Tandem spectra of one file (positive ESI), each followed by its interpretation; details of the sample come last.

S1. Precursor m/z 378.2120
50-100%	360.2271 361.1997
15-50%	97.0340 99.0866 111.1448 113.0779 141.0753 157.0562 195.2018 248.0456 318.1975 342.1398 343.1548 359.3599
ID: No confident match or formula. Retention 1237 s.

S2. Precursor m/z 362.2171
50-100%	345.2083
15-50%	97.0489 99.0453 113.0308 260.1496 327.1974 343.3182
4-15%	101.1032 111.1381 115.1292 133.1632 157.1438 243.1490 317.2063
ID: Ion formula C17H32NO7+; adduct and structure open. A better scan would help confirm this. Much of the strong signal is not assigned to this ion. Retention 1244 s.

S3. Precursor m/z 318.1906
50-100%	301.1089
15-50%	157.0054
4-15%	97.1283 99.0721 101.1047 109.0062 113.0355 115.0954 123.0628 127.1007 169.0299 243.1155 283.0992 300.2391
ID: Ion formula C15H28NO6+; adduct and structure open. A better scan would help confirm this. Much of the strong signal is not assigned to this ion. Retention 1245 s.

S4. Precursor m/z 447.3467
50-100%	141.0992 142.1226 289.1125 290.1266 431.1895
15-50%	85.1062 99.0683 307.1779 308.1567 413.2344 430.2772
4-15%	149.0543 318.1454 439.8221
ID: Ion formula probably C28H47O4+. A better scan would help confirm this. Much of the strong signal is not assigned to this ion. Retention 1246 s.

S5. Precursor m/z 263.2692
50-100%	132.1384 [C7H18NO+]
4-15%	104.9922
0-4%	245.1535
ID: Ion formula probably C14H35N2O2+. Retention 1249 s.

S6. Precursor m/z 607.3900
50-100%	495.2660 [C30H40O4P+]
15-50%	439.2035 [C26H32O4P+] 551.3292 [C34H48O4P+]
0-4%	383.1410 607.3933 [C38H56O4P+ (precursor)]
ID: Ion C38H56O4P+, likely [M+H]+ of C38H55O4P; structure open. Retention 1268 s.
Possible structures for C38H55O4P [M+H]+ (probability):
- CC(C)(C)c1ccc(OP(=O)(Oc2ccc(C(C)(C)C)cc2C(C)(C)C)Oc2ccc(C(C)(C)C)cc2C(C)(C)C)cc1 (in silico) (0.16)
- (2-tert-butylphenyl) bis(2,4-ditert-butylphenyl) phosphate, CC(C)(C)c1ccc(OP(=O)(Oc2ccccc2C(C)(C)C)Oc2ccc(C(C)(C)C)cc2C(C)(C)C)c(C(C)(C)C)c1 (0.04)
- something else (0.80)

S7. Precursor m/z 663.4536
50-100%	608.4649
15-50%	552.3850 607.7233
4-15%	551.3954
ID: Ion formula C42H64O4P+; adduct and structure open. A better scan would help confirm this. Much of the strong signal is not assigned to this ion. Retention 1270 s.

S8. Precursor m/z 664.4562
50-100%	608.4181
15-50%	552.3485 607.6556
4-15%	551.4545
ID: Ion formula C42H64O4P+; adduct and structure open. The selected precursor is its M+1 isotope peak. Retention 1282 s.

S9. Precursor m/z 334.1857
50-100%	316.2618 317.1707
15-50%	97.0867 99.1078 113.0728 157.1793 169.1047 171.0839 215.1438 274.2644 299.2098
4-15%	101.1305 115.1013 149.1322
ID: Ion formula probably C15H28NO7+. A better scan would help confirm this. Much of the strong signal is not assigned to this ion. Retention 1286 s.

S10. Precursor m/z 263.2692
50-100%	132.1382 [C7H18NO+]
4-15%	104.9921
0-4%	245.1539
ID: Ion formula probably C14H35N2O2+. Retention 1289 s.

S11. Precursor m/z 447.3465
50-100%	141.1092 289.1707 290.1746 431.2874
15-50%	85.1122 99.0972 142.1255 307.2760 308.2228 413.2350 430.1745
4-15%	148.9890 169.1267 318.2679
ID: Ion formula probably C28H47O4+. A better scan would help confirm this. Much of the strong signal is not assigned to this ion. Retention 1295 s.

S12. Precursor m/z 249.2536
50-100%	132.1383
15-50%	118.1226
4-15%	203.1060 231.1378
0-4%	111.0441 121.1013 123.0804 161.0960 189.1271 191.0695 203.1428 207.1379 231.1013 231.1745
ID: Low-mass fragments fit 132.1383 C7H18NO+, 118.1226 C6H16NO+. Retention 1295 s.

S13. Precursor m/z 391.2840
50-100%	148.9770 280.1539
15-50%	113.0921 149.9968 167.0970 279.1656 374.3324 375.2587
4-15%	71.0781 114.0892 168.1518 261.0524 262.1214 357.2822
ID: Ion formula probably C24H39O4+. Much of the strong signal is not assigned to this ion. Retention 1298 s.

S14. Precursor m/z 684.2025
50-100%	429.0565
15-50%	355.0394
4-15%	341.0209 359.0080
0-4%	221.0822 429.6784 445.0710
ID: Reads as siloxane background ion. A better scan would help confirm this. Retention 1301 s.

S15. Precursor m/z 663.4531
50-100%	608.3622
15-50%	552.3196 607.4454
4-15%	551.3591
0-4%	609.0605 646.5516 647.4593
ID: Ion formula C42H64O4P+; adduct and structure open. A better scan would help confirm this. Much of the strong signal is not assigned to this ion. Retention 1303 s.

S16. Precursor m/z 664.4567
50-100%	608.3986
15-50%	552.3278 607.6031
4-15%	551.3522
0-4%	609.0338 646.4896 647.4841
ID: [M+H]+ of C42H63O4P; best candidate, uncertain: Tris(2,4-di-tert-butylphenyl)phosphate, CC(C)(C)c1ccc(OP(=O)(Oc2ccc(C(C)(C)C)cc2C(C)(C)C)Oc2ccc(C(C)(C)C)cc2C(C)(C)C)c(C(C)(C)C)c1. The selected precursor is its M+1 isotope peak. Retention 1324 s.

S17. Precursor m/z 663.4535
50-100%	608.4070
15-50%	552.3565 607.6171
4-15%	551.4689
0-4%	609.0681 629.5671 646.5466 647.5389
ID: Ion formula C42H64O4P+; adduct and structure open. A better scan would help confirm this. Much of the strong signal is not assigned to this ion. Retention 1337 s.

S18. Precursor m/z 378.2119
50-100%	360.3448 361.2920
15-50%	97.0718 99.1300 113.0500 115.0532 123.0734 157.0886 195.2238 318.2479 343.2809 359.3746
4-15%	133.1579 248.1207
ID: Ion formula probably C17H32NO8+. A better scan would help confirm this. Much of the strong signal is not assigned to this ion. Retention 1341 s.

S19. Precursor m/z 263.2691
50-100%	132.1383 [C7H18NO+]
4-15%	104.9922
ID: Ion formula probably C14H35N2O2+. Retention 1344 s.

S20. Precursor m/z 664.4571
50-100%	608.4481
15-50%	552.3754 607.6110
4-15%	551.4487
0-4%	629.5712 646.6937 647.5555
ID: Ion formula C42H64O4P+; adduct and structure open. The selected precursor is its M+1 isotope peak. Retention 1349 s.

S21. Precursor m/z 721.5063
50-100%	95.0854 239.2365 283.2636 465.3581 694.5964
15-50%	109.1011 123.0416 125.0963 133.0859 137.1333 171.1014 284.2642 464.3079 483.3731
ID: Low-mass fragments fit 171.1014 C9H15O3+, 133.0859 C6H13O3+, 125.0963 C8H13O+, 109.1011 C8H13+, 95.0854 C7H11+. Commonly read as 133.0859 (polyethylene glycol unit), though other structures fit. Retention 1353 s.

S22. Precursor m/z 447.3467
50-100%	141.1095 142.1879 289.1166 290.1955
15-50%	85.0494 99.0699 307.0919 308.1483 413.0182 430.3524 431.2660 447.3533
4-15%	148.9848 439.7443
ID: Ion formula probably C28H47O4+. A better scan would help confirm this. Much of the strong signal is not assigned to this ion. Retention 1355 s.

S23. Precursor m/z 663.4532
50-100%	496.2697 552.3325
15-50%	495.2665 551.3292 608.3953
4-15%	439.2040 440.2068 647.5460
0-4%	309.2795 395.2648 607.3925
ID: Likely Tris(2,4-di-tert-butylphenyl)phosphate, CC(C)(C)c1ccc(OP(=O)(Oc2ccc(C(C)(C)C)cc2C(C)(C)C)Oc2ccc(C(C)(C)C)cc2C(C)(C)C)c(C(C)(C)C)c1 (C42H63O4P, [M+H]+). Retention 1362 s.

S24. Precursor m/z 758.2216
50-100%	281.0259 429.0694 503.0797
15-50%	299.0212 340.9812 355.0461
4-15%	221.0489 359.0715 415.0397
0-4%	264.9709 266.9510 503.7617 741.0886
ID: Reads as siloxane background ion. A better scan would help confirm this. Retention 1365 s.

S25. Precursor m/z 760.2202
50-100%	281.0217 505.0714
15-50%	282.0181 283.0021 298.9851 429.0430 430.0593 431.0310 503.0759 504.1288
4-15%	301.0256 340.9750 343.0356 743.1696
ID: Reads as siloxane background ion. A better scan would help confirm this. Retention 1365 s.

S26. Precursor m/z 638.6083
50-100%	283.2635 [C18H35O2+] 311.2947 [C20H39O2+]
15-50%	638.6088 [C40H80NO4+ (precursor)]
ID: Ion formula probably C40H80NO4+. Retention 1365 s.

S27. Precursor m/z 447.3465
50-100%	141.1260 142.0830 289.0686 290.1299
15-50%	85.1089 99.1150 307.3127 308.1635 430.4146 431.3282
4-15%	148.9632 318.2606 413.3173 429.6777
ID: Ion formula probably C28H47O4+. Much of the strong signal is not assigned to this ion. Retention 1377 s.

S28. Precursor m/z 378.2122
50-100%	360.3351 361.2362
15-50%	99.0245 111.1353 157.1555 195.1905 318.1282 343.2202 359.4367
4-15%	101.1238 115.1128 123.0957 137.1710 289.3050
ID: Ion formula probably C17H32NO8+. A better scan would help confirm this. Much of the strong signal is not assigned to this ion. Retention 1381 s.

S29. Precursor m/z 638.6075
50-100%	283.2635 [C18H35O2+] 311.2946 [C20H39O2+]
15-50%	638.6083 [C40H80NO4+ (precursor)]
0-4%	284.2670 312.2979
ID: Ion formula probably C40H80NO4+. Retention 1389 s.

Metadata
Mass spectrometer: LTQ Velos ETD
Study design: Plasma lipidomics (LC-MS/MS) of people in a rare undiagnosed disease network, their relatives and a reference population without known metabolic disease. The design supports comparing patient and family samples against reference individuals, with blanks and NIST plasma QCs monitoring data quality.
Sample metadata: method: LC-MS/MS lipidomics positive mode; run type: blank
Data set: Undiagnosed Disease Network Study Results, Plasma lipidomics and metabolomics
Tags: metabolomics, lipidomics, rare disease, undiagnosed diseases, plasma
